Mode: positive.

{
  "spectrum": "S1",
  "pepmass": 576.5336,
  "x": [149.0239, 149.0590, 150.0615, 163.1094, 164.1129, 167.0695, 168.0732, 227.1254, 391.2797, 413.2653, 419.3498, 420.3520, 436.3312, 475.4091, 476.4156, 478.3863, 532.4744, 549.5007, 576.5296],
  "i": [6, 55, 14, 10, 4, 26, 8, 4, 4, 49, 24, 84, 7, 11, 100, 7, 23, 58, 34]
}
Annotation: Best ion formula, uncertain: C37H70NO3+. This scan alone may not settle the call. Some main peaks are unassigned, so the spectrum may be mixed. Retention 8.2 min.

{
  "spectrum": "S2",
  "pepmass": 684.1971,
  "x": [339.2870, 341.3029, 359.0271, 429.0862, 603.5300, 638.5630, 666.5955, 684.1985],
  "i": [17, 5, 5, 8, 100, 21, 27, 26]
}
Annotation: Likely siloxane background ion. This scan alone may not settle the call. Retention 8.2 min.

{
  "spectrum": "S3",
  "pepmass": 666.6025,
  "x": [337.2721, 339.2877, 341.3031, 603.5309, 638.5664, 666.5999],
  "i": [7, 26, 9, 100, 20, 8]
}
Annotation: Best ion formula, uncertain: C41H80NO5+. Retention 8.2 min.
Peaks:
- 337.2721 = C21H37O3+
- 339.2877 = C21H39O3+
- 341.3031 = C21H41O3+
- 603.5309 = C39H71O4+
- 638.5664 = C39H76NO5+
- 666.5999 = C41H80NO5+ precursor

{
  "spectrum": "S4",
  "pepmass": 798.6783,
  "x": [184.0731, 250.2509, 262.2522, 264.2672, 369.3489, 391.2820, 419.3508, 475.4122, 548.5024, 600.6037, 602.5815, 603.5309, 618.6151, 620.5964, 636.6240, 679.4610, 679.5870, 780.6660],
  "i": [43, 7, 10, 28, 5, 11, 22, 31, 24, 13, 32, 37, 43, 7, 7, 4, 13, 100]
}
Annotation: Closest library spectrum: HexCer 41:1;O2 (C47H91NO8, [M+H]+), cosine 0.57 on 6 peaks; too weak to name it. No formula scored well. Neutral losses: C6H12O6 to 618.6151. Retention 8.2 min.

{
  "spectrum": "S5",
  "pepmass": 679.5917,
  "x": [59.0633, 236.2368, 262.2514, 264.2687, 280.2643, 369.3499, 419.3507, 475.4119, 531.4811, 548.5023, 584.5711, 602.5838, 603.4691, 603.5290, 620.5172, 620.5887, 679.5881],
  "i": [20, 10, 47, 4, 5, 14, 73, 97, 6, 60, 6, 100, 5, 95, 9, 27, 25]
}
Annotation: Best ion formula, uncertain: C41H79N2O5+. Another ion of the same compound would help confirm this. Retention 8.2 min.
Peaks:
- 236.2368 = C16H30N+
- 262.2514 = C18H32N+
- 264.2687 = C18H34N+
- 369.3499 = C27H45+
- 419.3507 = C27H47O3+
- 475.4119 = C31H55O3+
- 548.5023 = C35H66NO3+
- 602.5838 = C40H76NO2+
- 679.5881 = C41H79N2O5+ precursor

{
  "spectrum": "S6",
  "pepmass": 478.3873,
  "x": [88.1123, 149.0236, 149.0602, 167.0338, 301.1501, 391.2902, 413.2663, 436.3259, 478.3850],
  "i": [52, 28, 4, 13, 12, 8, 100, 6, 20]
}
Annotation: Best ion formula, uncertain: C29H52NO4+. This scan alone may not settle the call. Retention 8.2 min.

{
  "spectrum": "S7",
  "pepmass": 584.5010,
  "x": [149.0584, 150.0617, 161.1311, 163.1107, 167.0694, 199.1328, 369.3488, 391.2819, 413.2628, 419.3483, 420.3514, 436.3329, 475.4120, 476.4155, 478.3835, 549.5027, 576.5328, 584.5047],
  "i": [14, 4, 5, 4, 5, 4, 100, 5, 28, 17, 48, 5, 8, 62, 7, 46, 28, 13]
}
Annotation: Best ion formula, uncertain: C38H66NO3+. Retention 8.2 min.

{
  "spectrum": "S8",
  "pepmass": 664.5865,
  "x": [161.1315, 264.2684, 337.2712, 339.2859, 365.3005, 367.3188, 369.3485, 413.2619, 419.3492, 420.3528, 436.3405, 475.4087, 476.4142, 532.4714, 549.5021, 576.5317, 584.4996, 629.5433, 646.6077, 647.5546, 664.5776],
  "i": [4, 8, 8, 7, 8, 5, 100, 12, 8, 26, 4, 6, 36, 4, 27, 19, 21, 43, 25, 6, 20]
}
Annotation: Best ion formula, uncertain: C41H78NO5+. This scan alone may not settle the call. Retention 8.3 min.

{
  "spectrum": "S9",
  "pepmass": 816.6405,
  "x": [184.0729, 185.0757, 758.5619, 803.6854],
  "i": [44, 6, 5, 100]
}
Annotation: Ion formula C46H91NO8P+; adduct and structure open. Retention 8.3 min.

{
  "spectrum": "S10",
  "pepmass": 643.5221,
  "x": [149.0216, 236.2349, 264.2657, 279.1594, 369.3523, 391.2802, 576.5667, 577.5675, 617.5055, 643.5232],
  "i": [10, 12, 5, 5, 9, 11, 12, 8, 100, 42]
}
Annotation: Best ion formula, uncertain: C41H71O5+. This scan alone may not settle the call. Some main peaks are unassigned, so the spectrum may be mixed. Retention 8.1 min.

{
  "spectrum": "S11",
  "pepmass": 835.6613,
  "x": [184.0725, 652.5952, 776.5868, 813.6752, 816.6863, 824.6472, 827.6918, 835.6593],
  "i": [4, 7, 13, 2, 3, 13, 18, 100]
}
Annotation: Ion formula C47H93N2NaO6P+; adduct and structure open. This scan alone may not settle the call. Retention 8.1 min.

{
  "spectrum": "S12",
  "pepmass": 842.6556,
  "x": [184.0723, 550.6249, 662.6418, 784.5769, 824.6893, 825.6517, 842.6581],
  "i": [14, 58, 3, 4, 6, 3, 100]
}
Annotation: Best ion formula, uncertain: C48H93NO8P+. This scan alone may not settle the call. Retention 8.4 min.
Peaks:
- 184.0723 = C5H15NO4P+
- 550.6249 = C38H80N+
- 662.6418 = C43H84NO3+
- 842.6581 = C48H93NO8P+ precursor

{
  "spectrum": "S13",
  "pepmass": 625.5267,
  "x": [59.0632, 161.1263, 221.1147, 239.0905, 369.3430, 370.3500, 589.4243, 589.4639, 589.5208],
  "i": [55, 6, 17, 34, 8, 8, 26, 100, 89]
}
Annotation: Best ion formula, uncertain: C40H69N2O3+. Another ion of the same compound would help confirm this. Some main peaks are unassigned, so the spectrum may be mixed. Retention 8.3 min.

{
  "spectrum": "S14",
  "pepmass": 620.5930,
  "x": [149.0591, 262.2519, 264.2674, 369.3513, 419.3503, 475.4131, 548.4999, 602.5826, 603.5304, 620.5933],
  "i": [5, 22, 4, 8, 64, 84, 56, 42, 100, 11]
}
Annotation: Ion formula C40H78NO3+; adduct and structure open. Some main peaks are unassigned, so the spectrum may be mixed. Retention 8.2 min.

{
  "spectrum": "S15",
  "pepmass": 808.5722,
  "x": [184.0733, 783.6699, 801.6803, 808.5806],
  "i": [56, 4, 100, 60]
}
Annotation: Ion formula C44H84NNaO8P+; adduct and structure open. Retention 8.3 min.

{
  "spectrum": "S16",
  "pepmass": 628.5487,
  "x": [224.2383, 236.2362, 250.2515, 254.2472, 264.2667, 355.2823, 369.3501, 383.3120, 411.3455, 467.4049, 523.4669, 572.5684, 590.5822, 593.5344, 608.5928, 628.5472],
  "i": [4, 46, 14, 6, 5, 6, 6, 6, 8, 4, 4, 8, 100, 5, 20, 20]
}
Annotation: Ion formula C37H74NO6+; adduct and structure open. This scan alone may not settle the call. Some main peaks are unassigned, so the spectrum may be mixed. Retention 8.3 min.

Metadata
Organism or sample type: Homo sapiens
Material: plasma
Title: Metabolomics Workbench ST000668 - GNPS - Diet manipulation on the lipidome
